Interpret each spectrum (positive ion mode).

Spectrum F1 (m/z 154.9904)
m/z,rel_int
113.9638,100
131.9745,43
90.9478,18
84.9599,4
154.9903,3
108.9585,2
Reads as inorganic or metal-containing ion. Retention time: 204 s.

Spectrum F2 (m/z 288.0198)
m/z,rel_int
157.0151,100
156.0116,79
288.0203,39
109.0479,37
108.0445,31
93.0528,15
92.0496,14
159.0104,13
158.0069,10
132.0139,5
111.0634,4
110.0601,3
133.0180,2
[M+H]+ of C10H10ClN3O3S, probably Cc1onc(NS(=O)(=O)c2ccc(N)cc2)c1Cl. Retention time: 223 s.
Chance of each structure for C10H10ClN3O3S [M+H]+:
  Cc1onc(NS(=O)(=O)c2ccc(N)cc2)c1Cl 73%
  not listed 27%
Peaks:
  m/z 288.0203 C10H11ClN3O3S+ precursor
  m/z 159.0104 C6H7O3S+ (C4H4ClN3 lost)
  m/z 156.0116 C6H6NO2S+ (C4H5ClN2O lost)
  m/z 108.0445 C6H6NO+ (C4H5ClN2O2S lost)
  m/z 92.0496 C6H6N+ (C4H5ClN2O3S lost)

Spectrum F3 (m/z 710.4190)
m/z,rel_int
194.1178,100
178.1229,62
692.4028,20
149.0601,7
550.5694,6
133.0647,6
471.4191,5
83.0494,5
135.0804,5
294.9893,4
Tentative formulas, best first: C41H61NO7P+ (score 0.08, explains 82%). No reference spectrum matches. Retention time: 220 s.

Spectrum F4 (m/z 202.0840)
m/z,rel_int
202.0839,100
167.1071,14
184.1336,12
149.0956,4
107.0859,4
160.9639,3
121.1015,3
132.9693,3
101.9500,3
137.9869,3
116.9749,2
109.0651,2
No confident formula. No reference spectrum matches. Retention time: 214 s.

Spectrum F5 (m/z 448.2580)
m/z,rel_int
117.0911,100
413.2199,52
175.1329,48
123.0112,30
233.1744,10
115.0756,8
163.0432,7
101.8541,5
No confident formula. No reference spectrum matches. Retention time: 206 s.

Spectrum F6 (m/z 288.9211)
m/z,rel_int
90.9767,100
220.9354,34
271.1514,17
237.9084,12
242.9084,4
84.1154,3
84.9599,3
Reads as inorganic or metal-containing ion. Retention time: 188 s.

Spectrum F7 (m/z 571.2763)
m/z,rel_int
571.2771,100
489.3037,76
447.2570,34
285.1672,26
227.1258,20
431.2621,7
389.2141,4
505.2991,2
Tentative formulas, best first: C23H50NaO10P2+ (score 0.83, explains 100%). If right, neutral C23H50O10P2, [M+Na]+. Under C23H50NaO10P2+: fragment formulas: 285.1672 C13H26NaO5+, 227.1258 C10H20NaO4+. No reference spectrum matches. Retention time: 208 s.

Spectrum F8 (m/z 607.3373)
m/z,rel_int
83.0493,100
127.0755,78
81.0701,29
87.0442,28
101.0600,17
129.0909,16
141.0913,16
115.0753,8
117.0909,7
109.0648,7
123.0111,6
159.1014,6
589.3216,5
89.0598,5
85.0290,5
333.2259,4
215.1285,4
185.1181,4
Tentative formulas, best first: C35H47N2O7+ (score 0.21, explains 88%); C33H52O8P+ (score 0.15, explains 88%). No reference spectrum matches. Retention time: 225 s.

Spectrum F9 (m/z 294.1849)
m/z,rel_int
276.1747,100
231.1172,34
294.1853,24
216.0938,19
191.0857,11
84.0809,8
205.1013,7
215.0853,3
[M+H]+ of C20H23NO, probably E-10-Hydroxyamitriptyline, CN(C)CCC=C1c2ccccc2CC(O)c2ccccc21. Likely class: Dibenzocycloheptenes. Retention time: 223 s.
Chance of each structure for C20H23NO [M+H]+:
  E-10-Hydroxyamitriptyline, CN(C)CCC=C1c2ccccc2CC(O)c2ccccc21 74%
  CN(C)CCCC1(O)C=c2ccccc2=Cc2ccccc21 4%
  CN(C)CCCC1(O)c2ccccc2C=Cc2ccccc21 4%
  not listed 18%
Peaks:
  m/z 294.1853 C20H24NO+ precursor
  m/z 276.1747 C20H22N+ (H2O lost)
  m/z 231.1172 C18H15+ (C2H9NO lost)
  m/z 216.0938 C17H12+•
  m/z 205.1013 C16H13+ (C4H11NO lost)
  m/z 191.0857 C15H11+ (C5H13NO lost)
  m/z 84.0809 C5H10N+

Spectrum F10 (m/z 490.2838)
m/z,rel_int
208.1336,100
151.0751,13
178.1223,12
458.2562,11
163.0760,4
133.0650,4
Tentative composition C24H44NO7S+. Retention time: 212 s.
Peaks:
  m/z 458.2562 C23H40NO6S+ (CH4O lost)
  m/z 208.1336 C12H18NO2+
  m/z 178.1223 C11H16NO+
  m/z 151.0751 C9H11O2+

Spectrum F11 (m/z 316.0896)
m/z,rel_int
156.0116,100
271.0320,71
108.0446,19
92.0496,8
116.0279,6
Mass differences fit C2H7N to 271.0320. No confident formula. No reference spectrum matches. Retention time: 200 s.

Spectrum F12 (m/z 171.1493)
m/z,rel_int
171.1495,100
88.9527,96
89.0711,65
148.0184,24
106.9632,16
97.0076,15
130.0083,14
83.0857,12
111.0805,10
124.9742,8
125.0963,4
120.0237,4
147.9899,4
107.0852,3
Likely formula C9H18N2O ([M+H]+, ion C9H19N2O+). Retention time: 192 s.

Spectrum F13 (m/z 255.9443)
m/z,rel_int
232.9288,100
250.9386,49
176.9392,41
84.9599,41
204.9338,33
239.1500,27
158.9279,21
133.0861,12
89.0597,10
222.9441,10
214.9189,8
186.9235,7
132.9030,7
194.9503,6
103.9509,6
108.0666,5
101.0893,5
Reads as inorganic or metal-containing ion. Retention time: 188 s.

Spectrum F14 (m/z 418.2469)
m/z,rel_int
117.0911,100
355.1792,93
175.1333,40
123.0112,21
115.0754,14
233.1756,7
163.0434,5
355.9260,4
No confident formula. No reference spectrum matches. Retention time: 187 s.

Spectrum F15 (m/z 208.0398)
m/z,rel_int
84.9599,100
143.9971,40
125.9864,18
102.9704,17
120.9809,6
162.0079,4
Reads as calcium adduct ion (CaC7H10N3O2+). Retention time: 197 s.

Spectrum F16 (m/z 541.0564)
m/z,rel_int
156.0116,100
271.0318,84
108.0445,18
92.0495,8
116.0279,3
The ion at 271.0318 would be the monomer if this is a proton-bound dimer. No confident formula. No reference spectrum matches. Retention time: 201 s.

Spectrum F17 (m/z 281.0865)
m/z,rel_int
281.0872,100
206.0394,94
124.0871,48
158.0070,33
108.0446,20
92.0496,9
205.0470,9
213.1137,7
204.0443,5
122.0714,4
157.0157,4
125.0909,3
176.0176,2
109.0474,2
No confident formula. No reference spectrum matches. Retention time: 195 s.

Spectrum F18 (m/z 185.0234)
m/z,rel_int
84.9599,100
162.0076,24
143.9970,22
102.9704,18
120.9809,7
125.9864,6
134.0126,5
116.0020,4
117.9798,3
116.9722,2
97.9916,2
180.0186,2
Reads as calcium adduct ion (CaC5H9N2O3+). Retention time: 206 s.

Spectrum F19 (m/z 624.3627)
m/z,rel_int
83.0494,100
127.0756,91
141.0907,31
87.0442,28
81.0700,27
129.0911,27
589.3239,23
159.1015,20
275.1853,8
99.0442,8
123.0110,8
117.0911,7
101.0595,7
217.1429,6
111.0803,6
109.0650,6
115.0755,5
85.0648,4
No confident formula. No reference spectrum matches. Retention time: 224 s.

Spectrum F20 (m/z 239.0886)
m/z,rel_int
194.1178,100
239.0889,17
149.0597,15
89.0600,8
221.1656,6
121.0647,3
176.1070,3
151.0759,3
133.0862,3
Tentative composition C10H16NaO5+. The call may need more than this one scan. Much of the strong signal is not assigned to this ion. Retention time: 215 s.

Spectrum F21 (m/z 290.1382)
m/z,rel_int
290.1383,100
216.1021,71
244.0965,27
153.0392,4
Likely formula C16H19NO4 ([M+H]+, ion C16H20NO4+). Retention time: 192 s.
Peaks:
  m/z 290.1383 C16H20NO4+ precursor
  m/z 244.0965 C14H14NO3+ (C2H6O lost)
  m/z 216.1021 C13H14NO2+ (C3H6O2 lost)

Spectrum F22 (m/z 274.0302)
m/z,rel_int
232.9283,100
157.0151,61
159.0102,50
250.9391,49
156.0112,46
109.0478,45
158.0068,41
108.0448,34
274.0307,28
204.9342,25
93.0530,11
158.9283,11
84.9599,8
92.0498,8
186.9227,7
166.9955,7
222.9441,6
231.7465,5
No confident formula. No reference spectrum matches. Retention time: 201 s.

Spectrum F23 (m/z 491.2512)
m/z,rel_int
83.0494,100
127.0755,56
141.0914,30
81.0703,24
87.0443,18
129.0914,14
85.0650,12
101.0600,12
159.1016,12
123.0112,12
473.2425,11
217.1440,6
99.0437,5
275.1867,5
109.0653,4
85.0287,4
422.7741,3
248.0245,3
Mass differences fit H2O to 473.2425. Tentative formulas, best first: C22H40N2O8P+ (score 0.11, explains 95%). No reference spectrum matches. Retention time: 187 s.

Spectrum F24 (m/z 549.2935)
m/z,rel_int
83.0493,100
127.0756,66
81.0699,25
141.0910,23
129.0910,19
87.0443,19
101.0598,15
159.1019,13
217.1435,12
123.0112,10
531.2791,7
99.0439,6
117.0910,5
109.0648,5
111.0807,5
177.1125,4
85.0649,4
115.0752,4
Tentative formulas, best first: C25H46N2O9P+ (score 0.66, explains 94%); C32H41N2O6+ (score 0.19, explains 89%); C30H42N2NaO6+ (score 0.10, explains 89%). If right, neutral C25H45N2O9P, [M+H]+. Under C25H46N2O9P+: fragments: 217.1435 C11H21O4+, 177.1125 C8H17O4+, 159.1019 C8H15O3+, 141.0910 C8H13O2+, 129.0910 C7H13O2+, 127.0756 C7H11O2+, 117.0910 C6H13O2+, 111.0807 C7H11O+, 109.0648 C7H9O+, 101.0598 C5H9O2+, 99.0439 C5H7O2+, 87.0443 C4H7O2+, 83.0493 C5H7O+, 81.0699 C6H9+. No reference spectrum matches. Retention time: 208 s.

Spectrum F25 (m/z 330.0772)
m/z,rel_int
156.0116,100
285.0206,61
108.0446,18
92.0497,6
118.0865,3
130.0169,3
Mass differences fit C2H7N to 285.0206. Tentative formulas, best first: C15H17NNaO4S+ (score 0.14, explains 94%). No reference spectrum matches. Retention time: 223 s.

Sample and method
Acquired on: Q-Exactive
Study design: Method optimization for dissolved organic matter sampled at a pier, testing concentration approaches. Runs include blanks and pooled quality control samples.
Sample: run type: pooled QC
Dataset: DOM Scripps Pier - 02162016 - concentration
